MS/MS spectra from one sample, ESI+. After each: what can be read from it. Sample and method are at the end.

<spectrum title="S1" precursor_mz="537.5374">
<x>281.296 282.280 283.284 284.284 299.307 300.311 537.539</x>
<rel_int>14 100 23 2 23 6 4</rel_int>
<ion>"C18H37N2+" "C18H36NO+" "" "" "" "" "precursor"</ion>
</spectrum>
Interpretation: [M+H]+ of C34H68N2O2; a weak lead is N-[2-(hexadecanoylamino)ethyl]hexadecanamide, CCCCCCCCCCCCCCCC(=O)NCCNC(=O)CCCCCCCCCCCCCCC or something close to it. Class: Fatty Acyls. A better scan would help confirm this. tR 716 s.
Chance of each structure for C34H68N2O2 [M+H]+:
N-[2-(hexadecanoylamino)ethyl]hexadecanamide, CCCCCCCCCCCCCCCC(=O)NCCNC(=O)CCCCCCCCCCCCCCC, p=0.64
not listed, p=0.36

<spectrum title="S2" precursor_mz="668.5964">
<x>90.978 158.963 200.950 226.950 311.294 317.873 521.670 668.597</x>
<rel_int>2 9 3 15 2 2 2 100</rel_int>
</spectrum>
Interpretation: The ion is C42H79NNaO3+. Another ion of the same compound would help confirm this. tR 781 s.

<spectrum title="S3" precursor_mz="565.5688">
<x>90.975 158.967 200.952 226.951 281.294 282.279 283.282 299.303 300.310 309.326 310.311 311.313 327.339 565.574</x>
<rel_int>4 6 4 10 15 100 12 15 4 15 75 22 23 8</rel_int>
<ion>"" "" "" "" "C18H37N2+" "C18H36NO+" "" "" "" "C20H41N2+" "C20H40NO+" "" "" ""</ion>
</spectrum>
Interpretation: Likely N-[2-(hexadecanoylamino)ethyl]octadecanamide, CCCCCCCCCCCCCCCCCC(=O)NCCNC(=O)CCCCCCCCCCCCCCC or a close isomer (C36H72N2O2, [M+H]+). Class: Fatty Acyls. A better scan would help confirm this. tR 785 s.
Chance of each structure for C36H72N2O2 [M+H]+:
N-[2-(hexadecanoylamino)ethyl]octadecanamide, CCCCCCCCCCCCCCCCCC(=O)NCCNC(=O)CCCCCCCCCCCCCCC, p=0.71
not listed, p=0.29

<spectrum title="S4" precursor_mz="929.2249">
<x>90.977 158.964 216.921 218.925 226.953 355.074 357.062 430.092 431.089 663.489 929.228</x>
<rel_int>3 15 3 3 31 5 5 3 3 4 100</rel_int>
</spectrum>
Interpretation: Reads as siloxane background ion. A better scan would help confirm this. tR 681 s.

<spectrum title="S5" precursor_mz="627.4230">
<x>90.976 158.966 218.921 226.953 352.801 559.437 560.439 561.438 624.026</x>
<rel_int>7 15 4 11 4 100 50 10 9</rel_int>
<ion>"" "" "" "" "" "C35H59O5+" "" "" ""</ion>
</spectrum>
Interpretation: Ion C36H60NaO7+, likely [M+Na]+ of C36H60O7; structure open. A better scan would help confirm this. tR 654 s.

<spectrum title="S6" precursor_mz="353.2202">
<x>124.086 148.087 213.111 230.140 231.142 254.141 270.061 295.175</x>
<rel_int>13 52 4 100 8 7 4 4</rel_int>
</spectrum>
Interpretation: Low-mass fragments fit 148.087 C8H10N3+, 124.086 C6H10N3+. tR 792 s.

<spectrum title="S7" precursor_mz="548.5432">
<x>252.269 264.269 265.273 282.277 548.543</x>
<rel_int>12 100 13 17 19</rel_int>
<ion>"C17H34N+" "C18H34N+" "" "" "precursor"</ion>
</spectrum>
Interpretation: Probably Cer 36:1;O2, C36H71NO3, as [M+H-H2O]+. tR 724 s.

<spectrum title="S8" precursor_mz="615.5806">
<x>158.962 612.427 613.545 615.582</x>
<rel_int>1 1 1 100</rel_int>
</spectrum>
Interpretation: Ion formula probably C38H76N2NaO2+. A better scan would help confirm this. tR 710 s.

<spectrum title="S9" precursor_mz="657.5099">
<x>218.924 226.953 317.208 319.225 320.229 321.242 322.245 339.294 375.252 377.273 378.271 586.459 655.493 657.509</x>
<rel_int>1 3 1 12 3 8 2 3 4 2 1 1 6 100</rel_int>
<ion>"" "" "C18H30NaO3+" "C18H32NaO3+" "" "C20H33O3+" "" "" "" "" "" "" "" "precursor"</ion>
</spectrum>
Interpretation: Ion C39H70NaO6+, likely [M+Na]+ of C39H70O6; structure open. tR 658 s.

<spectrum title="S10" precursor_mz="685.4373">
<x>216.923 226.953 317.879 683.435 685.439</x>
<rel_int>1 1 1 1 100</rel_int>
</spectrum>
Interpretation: The ion is C42H63NaO4P+. Another ion of the same compound would help confirm this. tR 699 s.

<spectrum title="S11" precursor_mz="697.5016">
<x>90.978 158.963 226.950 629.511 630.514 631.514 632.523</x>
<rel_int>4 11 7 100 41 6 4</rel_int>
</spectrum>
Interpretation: Reads as inorganic or metal-containing ion. tR 732 s.

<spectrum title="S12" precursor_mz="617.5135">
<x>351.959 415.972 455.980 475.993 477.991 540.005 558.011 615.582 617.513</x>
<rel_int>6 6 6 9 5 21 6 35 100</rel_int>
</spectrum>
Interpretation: Reads as inorganic or metal-containing ion. A better scan would help confirm this. tR 747 s.

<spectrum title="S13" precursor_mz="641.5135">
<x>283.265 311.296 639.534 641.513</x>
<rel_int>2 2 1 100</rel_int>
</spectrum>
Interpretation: Ion formula probably C39H70NaO5+. A better scan would help confirm this. tR 715 s.

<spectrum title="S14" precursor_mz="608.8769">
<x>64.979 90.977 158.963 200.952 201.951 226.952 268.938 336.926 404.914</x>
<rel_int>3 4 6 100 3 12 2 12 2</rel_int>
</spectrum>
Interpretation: Reads as inorganic or metal-containing ion. tR 791 s.

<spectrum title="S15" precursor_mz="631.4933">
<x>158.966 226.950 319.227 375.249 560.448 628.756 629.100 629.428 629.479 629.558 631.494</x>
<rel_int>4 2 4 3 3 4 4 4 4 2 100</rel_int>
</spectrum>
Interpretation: Ion formula probably C37H68NaO6+. A better scan would help confirm this. tR 658 s.

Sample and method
Source given for the study: food metagenome
Mass spectrometer: maXis
Preparation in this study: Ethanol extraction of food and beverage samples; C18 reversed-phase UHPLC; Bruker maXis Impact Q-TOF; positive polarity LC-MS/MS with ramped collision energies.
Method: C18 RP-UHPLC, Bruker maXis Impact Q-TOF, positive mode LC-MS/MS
Extract: ethanol
Material: food and beverage
Study: Global Foodomics dataset 3500
